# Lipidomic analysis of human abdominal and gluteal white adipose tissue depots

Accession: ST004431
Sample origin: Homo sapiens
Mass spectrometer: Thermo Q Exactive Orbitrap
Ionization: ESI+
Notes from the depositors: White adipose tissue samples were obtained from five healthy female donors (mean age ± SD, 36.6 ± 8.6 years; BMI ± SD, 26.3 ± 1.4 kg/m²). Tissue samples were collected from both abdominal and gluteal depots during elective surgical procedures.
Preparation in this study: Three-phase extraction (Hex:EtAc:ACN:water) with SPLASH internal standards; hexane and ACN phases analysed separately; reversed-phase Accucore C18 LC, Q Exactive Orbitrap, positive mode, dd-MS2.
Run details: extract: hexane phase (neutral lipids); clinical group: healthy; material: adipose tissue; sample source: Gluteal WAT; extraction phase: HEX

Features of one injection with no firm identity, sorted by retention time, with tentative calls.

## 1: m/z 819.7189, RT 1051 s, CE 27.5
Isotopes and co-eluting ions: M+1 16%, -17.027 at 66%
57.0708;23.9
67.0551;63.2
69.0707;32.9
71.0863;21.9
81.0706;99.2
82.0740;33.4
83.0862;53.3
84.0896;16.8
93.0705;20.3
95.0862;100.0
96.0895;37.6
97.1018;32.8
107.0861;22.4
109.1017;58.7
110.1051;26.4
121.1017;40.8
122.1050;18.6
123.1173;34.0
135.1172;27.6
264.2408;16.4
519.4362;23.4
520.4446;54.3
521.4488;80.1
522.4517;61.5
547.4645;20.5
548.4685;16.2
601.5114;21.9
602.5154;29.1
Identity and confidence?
Tentative composition C50H95N2O6+. Another ion of the same compound would help confirm this.
Fragment ions: m/z 602.5154 C38H68NO4+ | m/z 601.5114 C38H67NO4+• | m/z 548.4685 C34H62NO4+ | m/z 109.1017 C8H13+ | m/z 107.0861 C8H11+ | m/z 97.1018 C7H13+ | m/z 95.0862 C7H11+ | m/z 93.0705 C7H9+ | m/z 83.0862 C6H11+ | m/z 81.0706 C6H9+ | m/z 71.0863 C5H11+ | m/z 69.0707 C5H9+ | m/z 67.0551 C5H7+ | m/z 57.0708 C4H9+

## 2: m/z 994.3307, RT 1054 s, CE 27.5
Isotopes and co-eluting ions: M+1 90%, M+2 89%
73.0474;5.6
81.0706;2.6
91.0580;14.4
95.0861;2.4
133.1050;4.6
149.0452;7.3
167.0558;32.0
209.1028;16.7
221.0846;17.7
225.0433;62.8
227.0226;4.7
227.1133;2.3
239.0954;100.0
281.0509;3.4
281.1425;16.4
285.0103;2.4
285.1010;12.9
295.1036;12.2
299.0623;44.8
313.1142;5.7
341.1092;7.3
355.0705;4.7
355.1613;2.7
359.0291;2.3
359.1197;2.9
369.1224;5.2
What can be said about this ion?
Likely siloxane background ion.

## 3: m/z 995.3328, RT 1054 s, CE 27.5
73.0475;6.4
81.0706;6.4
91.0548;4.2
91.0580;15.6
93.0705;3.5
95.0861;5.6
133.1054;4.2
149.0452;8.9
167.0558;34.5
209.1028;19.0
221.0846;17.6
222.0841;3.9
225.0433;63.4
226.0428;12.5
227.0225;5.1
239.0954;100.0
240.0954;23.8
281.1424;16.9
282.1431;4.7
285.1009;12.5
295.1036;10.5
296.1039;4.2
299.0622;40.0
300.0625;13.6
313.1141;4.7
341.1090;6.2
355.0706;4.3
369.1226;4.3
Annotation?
Likely siloxane background ion.

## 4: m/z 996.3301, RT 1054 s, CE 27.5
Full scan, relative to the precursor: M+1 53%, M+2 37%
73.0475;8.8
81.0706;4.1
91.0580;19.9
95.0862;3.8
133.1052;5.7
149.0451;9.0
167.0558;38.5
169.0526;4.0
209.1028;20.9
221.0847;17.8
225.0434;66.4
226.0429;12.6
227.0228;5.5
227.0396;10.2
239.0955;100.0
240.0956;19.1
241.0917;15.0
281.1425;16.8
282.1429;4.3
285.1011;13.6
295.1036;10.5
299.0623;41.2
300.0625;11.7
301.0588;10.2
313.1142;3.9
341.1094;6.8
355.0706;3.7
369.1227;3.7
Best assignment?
Likely siloxane background ion.

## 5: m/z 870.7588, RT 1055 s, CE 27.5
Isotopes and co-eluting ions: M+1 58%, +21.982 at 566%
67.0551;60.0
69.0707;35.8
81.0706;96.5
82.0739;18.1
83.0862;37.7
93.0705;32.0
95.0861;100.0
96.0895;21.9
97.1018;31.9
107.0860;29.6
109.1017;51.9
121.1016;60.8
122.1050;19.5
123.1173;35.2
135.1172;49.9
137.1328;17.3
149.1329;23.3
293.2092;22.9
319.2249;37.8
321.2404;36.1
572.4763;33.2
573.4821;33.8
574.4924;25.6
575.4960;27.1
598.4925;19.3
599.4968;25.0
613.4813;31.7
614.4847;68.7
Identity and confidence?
Low-mass fragments fit 109.1017 C8H13+, 107.0860 C8H11+, 97.1018 C7H13+, 95.0861 C7H11+, 93.0705 C7H9+, 83.0862 C6H11+, 81.0706 C6H9+, 69.0707 C5H9+, 67.0551 C5H7+.

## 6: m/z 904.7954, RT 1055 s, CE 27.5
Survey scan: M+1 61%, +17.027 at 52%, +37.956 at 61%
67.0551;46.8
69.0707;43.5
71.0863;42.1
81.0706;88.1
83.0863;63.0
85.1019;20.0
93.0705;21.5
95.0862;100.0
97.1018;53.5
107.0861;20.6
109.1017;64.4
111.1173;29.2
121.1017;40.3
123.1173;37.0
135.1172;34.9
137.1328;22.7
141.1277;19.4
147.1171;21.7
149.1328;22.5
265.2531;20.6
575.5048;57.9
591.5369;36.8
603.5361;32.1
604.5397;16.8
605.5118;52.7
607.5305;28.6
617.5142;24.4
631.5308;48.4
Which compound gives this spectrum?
Tentative composition C56H106NO7+.
Fragment ions: m/z 631.5308 C40H71O5+ | m/z 607.5305 C38H71O5+ | m/z 603.5361 C39H71O4+ | m/z 591.5369 C38H71O4+ | m/z 575.5048 C37H67O4+ | m/z 265.2531 C18H33O+ | m/z 147.1171 C11H15+ | m/z 141.1277 C9H17O+ | m/z 111.1173 C8H15+ | m/z 109.1017 C8H13+ | m/z 107.0861 C8H11+ | m/z 97.1018 C7H13+ | m/z 95.0862 C7H11+ | m/z 93.0705 C7H9+ | m/z 85.1019 C6H13+ | m/z 83.0863 C6H11+ | m/z 81.0706 C6H9+ | m/z 71.0863 C5H11+ | m/z 69.0707 C5H9+ | m/z 67.0551 C5H7+

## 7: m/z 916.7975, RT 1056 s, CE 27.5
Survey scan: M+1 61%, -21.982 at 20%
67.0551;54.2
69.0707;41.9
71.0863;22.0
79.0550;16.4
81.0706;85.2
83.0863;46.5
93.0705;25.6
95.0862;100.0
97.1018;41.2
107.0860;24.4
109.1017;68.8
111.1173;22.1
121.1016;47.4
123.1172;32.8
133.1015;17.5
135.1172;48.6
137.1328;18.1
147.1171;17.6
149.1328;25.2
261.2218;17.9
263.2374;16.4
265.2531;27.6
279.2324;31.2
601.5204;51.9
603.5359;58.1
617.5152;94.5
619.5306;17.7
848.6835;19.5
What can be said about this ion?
Tentative composition C57H106NO7+.
Fragment ions: m/z 619.5306 C39H71O5+ | m/z 617.5152 C39H69O5+ | m/z 603.5359 C39H71O4+ | m/z 601.5204 C39H69O4+ | m/z 279.2324 C18H31O2+ | m/z 265.2531 C18H33O+ | m/z 263.2374 C18H31O+ | m/z 261.2218 C18H29O+ | m/z 147.1171 C11H15+ | m/z 133.1015 C10H13+ | m/z 111.1173 C8H15+ | m/z 109.1017 C8H13+ | m/z 107.0860 C8H11+ | m/z 97.1018 C7H13+ | m/z 95.0862 C7H11+ | m/z 93.0705 C7H9+ | m/z 83.0863 C6H11+ | m/z 81.0706 C6H9+ | m/z 79.0550 C6H7+ | m/z 71.0863 C5H11+ | m/z 69.0707 C5H9+ | m/z 67.0551 C5H7+

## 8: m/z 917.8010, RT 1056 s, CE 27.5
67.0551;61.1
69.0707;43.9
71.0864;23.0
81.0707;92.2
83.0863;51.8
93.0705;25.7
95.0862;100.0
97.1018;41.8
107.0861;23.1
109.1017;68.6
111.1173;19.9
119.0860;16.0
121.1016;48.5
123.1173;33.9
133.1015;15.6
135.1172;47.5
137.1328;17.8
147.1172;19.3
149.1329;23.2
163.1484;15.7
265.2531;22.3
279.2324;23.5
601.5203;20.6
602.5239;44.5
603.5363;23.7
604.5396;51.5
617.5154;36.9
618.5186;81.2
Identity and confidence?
Tentative composition C57H106NO7+.

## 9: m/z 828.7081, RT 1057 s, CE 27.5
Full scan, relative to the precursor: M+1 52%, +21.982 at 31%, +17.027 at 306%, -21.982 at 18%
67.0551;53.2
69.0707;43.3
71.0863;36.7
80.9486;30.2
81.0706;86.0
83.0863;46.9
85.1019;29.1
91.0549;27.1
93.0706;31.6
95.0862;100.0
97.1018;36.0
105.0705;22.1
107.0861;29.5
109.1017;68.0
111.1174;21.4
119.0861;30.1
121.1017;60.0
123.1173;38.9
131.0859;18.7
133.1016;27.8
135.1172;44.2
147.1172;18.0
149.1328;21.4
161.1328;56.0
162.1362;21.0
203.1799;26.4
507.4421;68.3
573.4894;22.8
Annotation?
Tentative composition C52H94NO6+.
Fragment ions: m/z 573.4894 C37H65O4+ | m/z 507.4421 C32H59O4+ | m/z 203.1799 C15H23+ | m/z 161.1328 C12H17+ | m/z 147.1172 C11H15+ | m/z 133.1016 C10H13+ | m/z 131.0859 C10H11+ | m/z 119.0861 C9H11+ | m/z 111.1174 C8H15+ | m/z 109.1017 C8H13+ | m/z 107.0861 C8H11+ | m/z 105.0705 C8H9+ | m/z 97.1018 C7H13+ | m/z 95.0862 C7H11+ | m/z 93.0706 C7H9+ | m/z 91.0549 C7H7+ | m/z 85.1019 C6H13+ | m/z 83.0863 C6H11+ | m/z 81.0706 C6H9+ | m/z 71.0863 C5H11+ | m/z 69.0707 C5H9+ | m/z 67.0551 C5H7+

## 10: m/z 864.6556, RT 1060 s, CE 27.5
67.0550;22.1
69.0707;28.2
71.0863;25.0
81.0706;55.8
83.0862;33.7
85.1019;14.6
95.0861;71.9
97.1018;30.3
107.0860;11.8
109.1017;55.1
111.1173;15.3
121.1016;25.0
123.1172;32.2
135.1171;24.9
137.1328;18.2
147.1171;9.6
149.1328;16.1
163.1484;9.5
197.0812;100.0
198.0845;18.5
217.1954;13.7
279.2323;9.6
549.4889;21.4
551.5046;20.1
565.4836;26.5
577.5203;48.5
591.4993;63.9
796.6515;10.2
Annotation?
Low-mass fragments fit 163.1484 C12H19+, 147.1171 C11H15+, 111.1173 C8H15+, 109.1017 C8H13+, 107.0860 C8H11+, 97.1018 C7H13+, 95.0861 C7H11+, 85.1019 C6H13+, 83.0862 C6H11+, 81.0706 C6H9+, 71.0863 C5H11+, 69.0707 C5H9+, 67.0550 C5H7+. The spectrum may be mixed.

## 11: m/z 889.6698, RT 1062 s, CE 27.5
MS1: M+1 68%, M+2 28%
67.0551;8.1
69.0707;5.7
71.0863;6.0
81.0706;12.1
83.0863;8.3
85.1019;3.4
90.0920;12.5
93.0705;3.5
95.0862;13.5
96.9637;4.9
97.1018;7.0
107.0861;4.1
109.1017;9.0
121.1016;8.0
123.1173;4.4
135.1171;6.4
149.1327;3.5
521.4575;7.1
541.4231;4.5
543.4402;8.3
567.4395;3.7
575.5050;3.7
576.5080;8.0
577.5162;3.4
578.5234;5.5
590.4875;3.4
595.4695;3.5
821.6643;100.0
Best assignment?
Ion formula C55H94KO6+; adduct and structure open. Another ion of the same compound would help confirm this.

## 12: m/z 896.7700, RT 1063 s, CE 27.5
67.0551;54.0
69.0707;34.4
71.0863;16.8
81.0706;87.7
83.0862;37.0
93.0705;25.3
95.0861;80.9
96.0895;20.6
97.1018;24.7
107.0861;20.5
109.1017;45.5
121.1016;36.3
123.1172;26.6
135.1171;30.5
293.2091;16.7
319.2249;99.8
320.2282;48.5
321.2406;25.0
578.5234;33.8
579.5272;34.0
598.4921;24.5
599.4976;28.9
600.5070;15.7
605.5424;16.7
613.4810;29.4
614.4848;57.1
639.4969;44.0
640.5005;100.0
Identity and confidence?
Ion formula C57H102NO6+; adduct and structure open. A better scan would help confirm this. The spectrum may be mixed.

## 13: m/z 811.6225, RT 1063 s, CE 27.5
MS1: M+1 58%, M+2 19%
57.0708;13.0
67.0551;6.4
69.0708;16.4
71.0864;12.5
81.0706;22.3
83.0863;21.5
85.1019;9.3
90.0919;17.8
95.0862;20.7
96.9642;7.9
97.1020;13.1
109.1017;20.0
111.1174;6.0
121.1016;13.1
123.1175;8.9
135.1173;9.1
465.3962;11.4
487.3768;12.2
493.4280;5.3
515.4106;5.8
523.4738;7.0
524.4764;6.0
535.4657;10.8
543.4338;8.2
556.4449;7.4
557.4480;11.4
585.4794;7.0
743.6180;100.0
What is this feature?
Ion formula C49H88KO6+; adduct and structure open. Class: Glycerolipids. Another ion of the same compound would help confirm this.
Fragment ions: m/z 535.4657 C36H64K+ | m/z 523.4738 C33H63O4+ | m/z 515.4106 C33H55O4+ | m/z 493.4280 C31H57O4+ | m/z 465.3962 C29H53O4+ | m/z 111.1174 C8H15+ | m/z 109.1017 C8H13+ | m/z 97.1020 C7H13+ | m/z 95.0862 C7H11+ | m/z 85.1019 C6H13+ | m/z 83.0863 C6H11+ | m/z 81.0706 C6H9+ | m/z 71.0864 C5H11+ | m/z 69.0708 C5H9+ | m/z 67.0551 C5H7+ | m/z 57.0708 C4H9+

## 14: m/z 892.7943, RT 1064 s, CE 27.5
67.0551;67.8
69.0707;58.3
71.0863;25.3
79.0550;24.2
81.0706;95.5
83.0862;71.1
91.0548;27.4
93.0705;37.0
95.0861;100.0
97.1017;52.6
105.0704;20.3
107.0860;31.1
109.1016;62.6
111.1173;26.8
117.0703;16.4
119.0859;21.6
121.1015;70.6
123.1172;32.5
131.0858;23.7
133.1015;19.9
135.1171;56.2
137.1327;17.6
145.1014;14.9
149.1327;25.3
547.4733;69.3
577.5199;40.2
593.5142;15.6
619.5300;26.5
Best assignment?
Tentative composition C55H106NO7+. The spectrum may be mixed.
Fragment ions: m/z 577.5199 C37H69O4+ | m/z 547.4733 C35H63O4+ | m/z 145.1014 C11H13+ | m/z 133.1015 C10H13+ | m/z 131.0858 C10H11+ | m/z 119.0859 C9H11+ | m/z 117.0703 C9H9+ | m/z 111.1173 C8H15+ | m/z 109.1016 C8H13+ | m/z 107.0860 C8H11+ | m/z 105.0704 C8H9+ | m/z 97.1017 C7H13+ | m/z 95.0861 C7H11+ | m/z 93.0705 C7H9+ | m/z 91.0548 C7H7+ | m/z 83.0862 C6H11+ | m/z 81.0706 C6H9+ | m/z 79.0550 C6H7+ | m/z 71.0863 C5H11+ | m/z 69.0707 C5H9+ | m/z 67.0551 C5H7+

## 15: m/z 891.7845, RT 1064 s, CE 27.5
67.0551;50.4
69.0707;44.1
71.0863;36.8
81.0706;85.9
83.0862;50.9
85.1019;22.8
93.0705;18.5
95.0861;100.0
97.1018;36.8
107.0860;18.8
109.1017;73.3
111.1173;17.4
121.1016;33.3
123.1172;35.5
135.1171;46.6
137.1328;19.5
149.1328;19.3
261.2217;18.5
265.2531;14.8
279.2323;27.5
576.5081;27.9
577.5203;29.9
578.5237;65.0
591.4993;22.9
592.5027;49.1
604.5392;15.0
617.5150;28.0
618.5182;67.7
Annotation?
Tentative composition C55H104NO7+.

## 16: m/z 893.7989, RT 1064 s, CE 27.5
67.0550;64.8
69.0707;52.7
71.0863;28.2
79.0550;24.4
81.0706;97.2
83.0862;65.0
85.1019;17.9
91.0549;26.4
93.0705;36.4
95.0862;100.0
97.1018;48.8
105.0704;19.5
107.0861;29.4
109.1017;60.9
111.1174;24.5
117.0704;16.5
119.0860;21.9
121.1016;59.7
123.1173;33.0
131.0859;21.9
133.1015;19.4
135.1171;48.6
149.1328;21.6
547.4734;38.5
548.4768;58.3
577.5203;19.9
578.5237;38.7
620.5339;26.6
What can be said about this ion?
Tentative composition C55H106NO7+. The spectrum may be mixed.

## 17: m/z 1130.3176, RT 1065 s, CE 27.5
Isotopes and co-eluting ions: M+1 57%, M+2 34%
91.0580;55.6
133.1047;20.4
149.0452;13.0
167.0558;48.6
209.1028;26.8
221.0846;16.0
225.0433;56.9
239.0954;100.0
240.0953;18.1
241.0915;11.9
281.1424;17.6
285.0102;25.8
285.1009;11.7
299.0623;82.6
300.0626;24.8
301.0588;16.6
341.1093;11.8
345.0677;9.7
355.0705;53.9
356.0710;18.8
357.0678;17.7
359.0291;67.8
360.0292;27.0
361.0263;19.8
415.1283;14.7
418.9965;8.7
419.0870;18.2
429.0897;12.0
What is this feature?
Likely siloxane background ion.

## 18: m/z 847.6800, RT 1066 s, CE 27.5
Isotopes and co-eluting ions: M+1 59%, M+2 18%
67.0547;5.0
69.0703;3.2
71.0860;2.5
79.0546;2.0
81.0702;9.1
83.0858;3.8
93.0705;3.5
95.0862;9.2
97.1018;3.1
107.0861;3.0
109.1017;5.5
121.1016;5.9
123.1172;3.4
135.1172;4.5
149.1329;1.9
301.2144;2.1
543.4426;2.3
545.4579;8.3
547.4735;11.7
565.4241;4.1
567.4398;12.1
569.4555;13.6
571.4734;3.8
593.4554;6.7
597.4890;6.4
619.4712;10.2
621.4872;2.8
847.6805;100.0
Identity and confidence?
Tentative composition C53H92NaO6+.
Fragment ions: m/z 847.6805 precursor | m/z 621.4872 C39H66NaO4+ | m/z 619.4712 C39H64NaO4+ | m/z 593.4554 C37H62NaO4+ | m/z 569.4555 C35H62NaO4+ | m/z 567.4398 C35H60NaO4+ | m/z 565.4241 C35H58NaO4+ | m/z 301.2144 C18H30NaO2+ | m/z 109.1017 C8H13+ | m/z 107.0861 C8H11+ | m/z 97.1018 C7H13+ | m/z 95.0862 C7H11+ | m/z 93.0705 C7H9+ | m/z 83.0858 C6H11+ | m/z 81.0702 C6H9+ | m/z 79.0546 C6H7+ | m/z 71.0860 C5H11+ | m/z 69.0703 C5H9+ | m/z 67.0547 C5H7+

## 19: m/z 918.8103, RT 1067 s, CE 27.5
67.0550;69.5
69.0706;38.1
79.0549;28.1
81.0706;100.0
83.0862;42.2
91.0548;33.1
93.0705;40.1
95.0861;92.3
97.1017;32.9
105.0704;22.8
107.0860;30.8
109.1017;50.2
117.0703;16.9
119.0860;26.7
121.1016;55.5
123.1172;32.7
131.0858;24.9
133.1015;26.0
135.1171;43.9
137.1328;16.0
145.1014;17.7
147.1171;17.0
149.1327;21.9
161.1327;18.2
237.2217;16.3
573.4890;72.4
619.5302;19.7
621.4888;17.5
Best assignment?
Likely formula C57H104O7 ([M+NH4]+, ion C57H108NO7+). The spectrum may be mixed.
Fragment ions: m/z 573.4890 C37H65O4+ | m/z 237.2217 C16H29O+ | m/z 161.1327 C12H17+ | m/z 147.1171 C11H15+ | m/z 145.1014 C11H13+ | m/z 133.1015 C10H13+ | m/z 131.0858 C10H11+ | m/z 119.0860 C9H11+ | m/z 117.0703 C9H9+ | m/z 109.1017 C8H13+ | m/z 107.0860 C8H11+ | m/z 105.0704 C8H9+ | m/z 97.1017 C7H13+ | m/z 95.0861 C7H11+ | m/z 93.0705 C7H9+ | m/z 91.0548 C7H7+ | m/z 83.0862 C6H11+ | m/z 81.0706 C6H9+ | m/z 79.0549 C6H7+ | m/z 69.0706 C5H9+ | m/z 67.0550 C5H7+
